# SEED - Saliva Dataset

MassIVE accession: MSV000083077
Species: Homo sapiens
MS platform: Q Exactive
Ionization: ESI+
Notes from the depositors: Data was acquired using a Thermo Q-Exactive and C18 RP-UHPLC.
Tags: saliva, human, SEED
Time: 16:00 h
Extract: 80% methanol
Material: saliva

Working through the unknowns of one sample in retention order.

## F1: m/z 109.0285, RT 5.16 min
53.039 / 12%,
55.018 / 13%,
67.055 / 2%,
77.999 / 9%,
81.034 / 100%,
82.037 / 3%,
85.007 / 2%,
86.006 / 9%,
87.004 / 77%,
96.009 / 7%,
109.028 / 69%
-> Ion formula C6H5O2+; adduct and structure open. Estimated probability 0.96.
Ranked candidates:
  5-Hydroxymethyl-2-furancarboxaldehyde, O=Cc1ccc(CO)o1 as [M+H-H2O]+: 30%
  1,4-benzoquinone, O=C1C=CC(=O)C=C1 as [M+H]+: 10%
  1,2-Benzoquinone, O=C1C=CC=CC1=O as [M+H]+: 6%
  something else: 54%
Peaks:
  109.028 = C6H5O2+ precursor
  81.034 = C5H5O+ (loss of CO)
  55.018 = C3H3O+ (loss of C3H2O)
  53.039 = C4H5+ (loss of C2O2)

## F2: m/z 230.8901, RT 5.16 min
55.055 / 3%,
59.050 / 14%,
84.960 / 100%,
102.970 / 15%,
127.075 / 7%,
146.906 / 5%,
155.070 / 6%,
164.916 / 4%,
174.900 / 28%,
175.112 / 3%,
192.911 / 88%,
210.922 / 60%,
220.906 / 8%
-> Reads as inorganic or metal-containing ion. Estimated probability 0.80.

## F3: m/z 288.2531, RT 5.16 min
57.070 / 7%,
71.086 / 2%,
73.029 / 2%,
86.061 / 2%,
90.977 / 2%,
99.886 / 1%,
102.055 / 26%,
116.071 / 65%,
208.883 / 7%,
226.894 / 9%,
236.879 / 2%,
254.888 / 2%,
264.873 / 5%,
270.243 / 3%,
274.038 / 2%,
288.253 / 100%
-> [M+H]+ of C16H33NO3; probably 2-(dodecylamino)-3-hydroxybutanoic acid, CCCCCCCCCCCCNC(C(=O)O)C(C)O or a near isomer. Estimated probability 0.77.
Ranked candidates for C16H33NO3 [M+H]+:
  2-(dodecylamino)-3-hydroxybutanoic acid, CCCCCCCCCCCCNC(C(=O)O)C(C)O: 34%
  3-[2-hydroxydodecyl(methyl)amino]propanoic acid, CCCCCCCCCCC(O)CN(C)CCC(=O)O: 6%
  something else: 60%
Peaks:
  288.253 = C16H34NO3+ precursor
  116.071 = C5H10NO2+
  102.055 = C4H8NO2+
  57.070 = C4H9+

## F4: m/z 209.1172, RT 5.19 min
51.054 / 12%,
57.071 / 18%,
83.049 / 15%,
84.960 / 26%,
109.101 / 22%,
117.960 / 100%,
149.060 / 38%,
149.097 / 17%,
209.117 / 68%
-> Ion formula probably C12H17O3+. A better scan would help confirm this.

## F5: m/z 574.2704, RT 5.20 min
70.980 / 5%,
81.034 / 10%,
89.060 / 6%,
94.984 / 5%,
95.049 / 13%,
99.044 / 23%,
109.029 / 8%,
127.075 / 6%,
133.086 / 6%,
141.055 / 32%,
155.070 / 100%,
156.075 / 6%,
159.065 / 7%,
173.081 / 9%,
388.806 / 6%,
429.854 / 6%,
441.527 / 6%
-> C23H44NO15+; most likely C23H40O15 as [M+NH4]+. No structure assigned. Estimated probability 0.78.
Peaks:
  173.081 = C8H13O4+
  159.065 = C7H11O4+
  155.070 = C8H11O3+
  141.055 = C7H9O3+
  133.086 = C6H13O3+
  127.075 = C7H11O2+
  109.029 = C6H5O2+
  99.044 = C5H7O2+
  95.049 = C6H7O+
  89.060 = C4H9O2+
  81.034 = C5H5O+

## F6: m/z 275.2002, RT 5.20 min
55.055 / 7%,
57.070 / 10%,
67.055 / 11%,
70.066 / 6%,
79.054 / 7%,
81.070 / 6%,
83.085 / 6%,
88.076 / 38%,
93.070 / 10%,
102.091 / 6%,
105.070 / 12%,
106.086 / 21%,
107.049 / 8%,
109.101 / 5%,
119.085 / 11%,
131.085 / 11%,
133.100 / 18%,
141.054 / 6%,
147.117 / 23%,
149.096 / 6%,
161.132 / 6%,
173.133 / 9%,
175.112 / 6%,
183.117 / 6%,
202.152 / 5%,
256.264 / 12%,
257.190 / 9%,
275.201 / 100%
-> Losses from the precursor: H2O to 257.190. Small ions: 173.133 C13H17+, 161.132 C12H17+, 149.096 C10H13O+, 147.117 C11H15+, 131.085 C10H11+, 119.085 C9H11+, 109.101 C8H13+, 105.070 C8H9+, 93.070 C7H9+, 83.085 C6H11+, 81.070 C6H9+, 79.054 C6H7+, 70.066 C4H8N+, 67.055 C5H7+, 57.070 C4H9+, 55.055 C4H7+. Possible markers: 70.066 (proline immonium).

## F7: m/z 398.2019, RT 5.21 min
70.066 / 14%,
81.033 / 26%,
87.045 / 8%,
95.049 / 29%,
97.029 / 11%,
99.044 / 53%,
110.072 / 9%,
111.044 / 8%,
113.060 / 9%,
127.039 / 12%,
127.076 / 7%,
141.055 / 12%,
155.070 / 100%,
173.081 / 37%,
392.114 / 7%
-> C16H32NO10+; most likely C16H28O10 as [M+NH4]+. No structure assigned. Estimated probability 0.80.
Peaks:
  173.081 = C8H13O4+
  155.070 = C8H11O3+
  141.055 = C7H9O3+
  127.076 = C7H11O2+
  127.039 = C6H7O3+
  113.060 = C6H9O2+
  111.044 = C6H7O2+
  99.044 = C5H7O2+
  97.029 = C5H5O2+
  95.049 = C6H7O+
  87.045 = C4H7O2+
  81.033 = C5H5O+

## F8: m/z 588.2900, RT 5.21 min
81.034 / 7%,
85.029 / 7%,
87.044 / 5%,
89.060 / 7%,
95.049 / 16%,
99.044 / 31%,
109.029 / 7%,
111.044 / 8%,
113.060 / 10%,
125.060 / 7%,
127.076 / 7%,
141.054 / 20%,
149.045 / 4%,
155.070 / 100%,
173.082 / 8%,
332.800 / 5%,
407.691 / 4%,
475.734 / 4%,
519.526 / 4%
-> Small ions: 155.070 C8H11O3+, 141.054 C7H9O3+, 127.076 C7H11O2+, 125.060 C7H9O2+, 113.060 C6H9O2+, 111.044 C6H7O2+, 109.029 C6H5O2+, 99.044 C5H7O2+, 95.049 C6H7O+, 89.060 C4H9O2+, 85.029 C4H5O2+, 81.034 C5H5O+.

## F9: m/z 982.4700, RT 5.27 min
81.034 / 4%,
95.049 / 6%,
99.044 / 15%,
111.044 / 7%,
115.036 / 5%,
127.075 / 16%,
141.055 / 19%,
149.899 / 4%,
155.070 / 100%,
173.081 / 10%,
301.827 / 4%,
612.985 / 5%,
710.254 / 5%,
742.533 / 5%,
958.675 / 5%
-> Small ions: 173.081 C8H13O4+, 155.070 C8H11O3+, 141.055 C7H9O3+, 127.075 C7H11O2+, 111.044 C6H7O2+, 99.044 C5H7O2+, 95.049 C6H7O+.

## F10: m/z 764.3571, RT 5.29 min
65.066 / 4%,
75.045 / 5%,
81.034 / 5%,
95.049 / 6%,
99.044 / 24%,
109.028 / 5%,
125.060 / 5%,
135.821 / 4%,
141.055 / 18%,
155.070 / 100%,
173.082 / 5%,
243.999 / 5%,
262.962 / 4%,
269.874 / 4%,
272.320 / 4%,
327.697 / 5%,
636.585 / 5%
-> C31H58NO20+; most likely C31H54O20 as [M+NH4]+. No structure assigned. Estimated probability 0.82.
Peaks:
  173.082 = C8H13O4+
  155.070 = C8H11O3+
  141.055 = C7H9O3+
  125.060 = C7H9O2+
  109.028 = C6H5O2+
  99.044 = C5H7O2+
  95.049 = C6H7O+
  81.034 = C5H5O+
  75.045 = C3H7O2+

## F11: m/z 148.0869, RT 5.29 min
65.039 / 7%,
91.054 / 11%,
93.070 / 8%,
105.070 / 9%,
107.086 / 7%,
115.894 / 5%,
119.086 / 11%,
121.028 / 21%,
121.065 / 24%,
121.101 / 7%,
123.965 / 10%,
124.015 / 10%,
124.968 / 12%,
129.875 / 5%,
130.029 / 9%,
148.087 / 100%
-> Ion formula probably C8H10N3+. This spectrum alone may not be enough to confirm it.

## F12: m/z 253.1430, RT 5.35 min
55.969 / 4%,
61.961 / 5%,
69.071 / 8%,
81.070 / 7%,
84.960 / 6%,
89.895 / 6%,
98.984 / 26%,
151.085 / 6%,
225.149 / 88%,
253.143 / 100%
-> Ion formula C14H21O4+; adduct and structure open. A better scan would help confirm this. Estimated probability 0.92.
Peaks:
  253.143 = C14H21O4+ precursor
  225.149 = C13H21O3+ (loss of CO)
  81.070 = C6H9+
  69.071 = C5H9+

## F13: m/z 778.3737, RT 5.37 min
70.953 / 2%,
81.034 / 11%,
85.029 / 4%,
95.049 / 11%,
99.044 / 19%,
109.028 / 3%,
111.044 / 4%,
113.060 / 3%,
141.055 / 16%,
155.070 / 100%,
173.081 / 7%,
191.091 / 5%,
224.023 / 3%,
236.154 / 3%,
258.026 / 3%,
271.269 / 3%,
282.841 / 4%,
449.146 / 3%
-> Ion formula probably C32H60NO20+. Estimated probability 0.66.
Peaks:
  191.091 = C8H15O5+
  173.081 = C8H13O4+
  155.070 = C8H11O3+
  141.055 = C7H9O3+
  111.044 = C6H7O2+
  99.044 = C5H7O2+
  95.049 = C6H7O+
  85.029 = C4H5O2+
  81.034 = C5H5O+

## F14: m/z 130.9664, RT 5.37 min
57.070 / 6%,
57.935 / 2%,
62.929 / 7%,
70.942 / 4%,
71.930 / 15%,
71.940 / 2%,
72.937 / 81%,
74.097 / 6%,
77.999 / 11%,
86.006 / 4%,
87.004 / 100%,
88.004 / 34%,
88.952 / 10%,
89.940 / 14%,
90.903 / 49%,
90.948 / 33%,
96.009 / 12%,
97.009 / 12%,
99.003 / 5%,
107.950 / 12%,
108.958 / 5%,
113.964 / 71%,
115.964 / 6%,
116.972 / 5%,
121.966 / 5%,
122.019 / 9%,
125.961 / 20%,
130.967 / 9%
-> Likely iron adduct ion: FeC2H5NO2+. Estimated probability 0.97.

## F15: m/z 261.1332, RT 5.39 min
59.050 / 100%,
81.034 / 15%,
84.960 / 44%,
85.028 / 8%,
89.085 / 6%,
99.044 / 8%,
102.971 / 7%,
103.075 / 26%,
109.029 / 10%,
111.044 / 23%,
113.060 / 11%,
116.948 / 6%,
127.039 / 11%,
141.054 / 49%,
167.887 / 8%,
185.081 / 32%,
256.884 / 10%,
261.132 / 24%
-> Ion formula probably C12H21O6+. Estimated probability 0.72.
Peaks:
  261.132 = C12H21O6+ precursor
  185.081 = C9H13O4+ (loss of C3H8O2)
  141.054 = C7H9O3+
  127.039 = C6H7O3+
  113.060 = C6H9O2+
  111.044 = C6H7O2+
  109.029 = C6H5O2+
  103.075 = C5H11O2+
  99.044 = C5H7O2+
  85.028 = C4H5O2+
  81.034 = C5H5O+
  59.050 = C3H7O+

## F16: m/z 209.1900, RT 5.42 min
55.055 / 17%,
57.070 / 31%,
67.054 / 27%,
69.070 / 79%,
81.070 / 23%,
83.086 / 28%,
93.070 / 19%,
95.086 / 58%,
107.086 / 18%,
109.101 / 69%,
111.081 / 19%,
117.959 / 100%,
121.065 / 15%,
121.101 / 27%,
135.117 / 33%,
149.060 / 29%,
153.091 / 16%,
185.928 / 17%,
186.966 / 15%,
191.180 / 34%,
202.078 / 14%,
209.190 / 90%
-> Ion formula C14H25O+; adduct and structure open. Estimated probability 1.00.
Peaks:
  209.190 = C14H25O+ precursor
  191.180 = C14H23+ (loss of H2O)
  135.117 = C10H15+ (loss of C4H10O)
  121.101 = C9H13+ (loss of C5H12O)
  111.081 = C7H11O+ (loss of C7H14)
  109.101 = C8H13+
  107.086 = C8H11+
  95.086 = C7H11+
  93.070 = C7H9+
  83.086 = C6H11+
  81.070 = C6H9+
  69.070 = C5H9+
  67.054 = C5H7+
  57.070 = C4H9+
  55.055 = C4H7+

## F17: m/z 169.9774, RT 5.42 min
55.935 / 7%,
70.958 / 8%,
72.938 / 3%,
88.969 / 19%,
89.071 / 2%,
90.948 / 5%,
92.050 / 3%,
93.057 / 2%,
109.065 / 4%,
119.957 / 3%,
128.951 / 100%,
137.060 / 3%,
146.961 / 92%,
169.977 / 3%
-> Reads as inorganic or metal-containing ion. Estimated probability 0.80.

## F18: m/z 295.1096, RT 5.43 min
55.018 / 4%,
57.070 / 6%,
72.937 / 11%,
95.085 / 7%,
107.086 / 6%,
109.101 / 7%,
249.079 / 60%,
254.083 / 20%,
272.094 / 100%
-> Likely iron adduct ion: FeC13H23N2O2+. Estimated probability 0.70.

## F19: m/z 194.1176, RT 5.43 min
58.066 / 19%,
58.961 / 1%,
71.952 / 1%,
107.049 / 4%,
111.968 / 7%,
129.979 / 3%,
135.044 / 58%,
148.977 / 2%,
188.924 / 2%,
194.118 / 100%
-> [M]+ of C11H16NO2; best candidate, uncertain: (4-carboxyphenyl)methyl-trimethylazanium, C[N+](C)(C)Cc1ccc(C(=O)O)cc1. Estimated probability 0.57.
Ranked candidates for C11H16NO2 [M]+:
  (4-carboxyphenyl)methyl-trimethylazanium, C[N+](C)(C)Cc1ccc(C(=O)O)cc1: 57%
  (3-carboxyphenyl)methyl-trimethylazanium, C[N+](C)(C)Cc1cccc(C(=O)O)c1: 6%
  something else: 37%
Peaks:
  194.118 = C11H16NO2+ precursor
  135.044 = C8H7O2+ (loss of C3H9N)
  107.049 = C7H7O+ (loss of C4H9NO)
  58.066 = C3H8N+
